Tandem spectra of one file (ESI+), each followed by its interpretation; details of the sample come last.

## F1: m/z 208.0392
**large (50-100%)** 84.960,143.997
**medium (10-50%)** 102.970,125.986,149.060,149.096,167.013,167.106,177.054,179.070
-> Likely inorganic or metal-containing ion. A better scan would help confirm this. tR 5.6 min.

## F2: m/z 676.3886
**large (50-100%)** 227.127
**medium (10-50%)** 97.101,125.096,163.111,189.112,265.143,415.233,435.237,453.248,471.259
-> Small ions: 163.111 C11H15O+, 97.101 C7H13+. Tentative formulas, best first: C33H58NO13+, score 0.35. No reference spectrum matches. tR 5.7 min.

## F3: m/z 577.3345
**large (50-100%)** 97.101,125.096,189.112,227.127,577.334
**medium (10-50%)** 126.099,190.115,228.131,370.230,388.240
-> Likely formula C30H50O9 ([M+Na]+, ion C30H50NaO9+). A better scan would help confirm this. tR 5.7 min.
Peak formulas, by exact mass: m/z 97.101 C7H13+ | m/z 189.112 C9H17O4+ | m/z 227.127 C12H19O4+ | m/z 577.334 C30H50NaO9+ (precursor)

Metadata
Source given for the study: built environment
Acquired on: Q Exactive
Sample metadata: extract: 50% ethanol; method: C18 positive ESI Q Exactive Plus; surface location: door_handle_labOrOffice; material: linoleum surface swab; setting: office building
Data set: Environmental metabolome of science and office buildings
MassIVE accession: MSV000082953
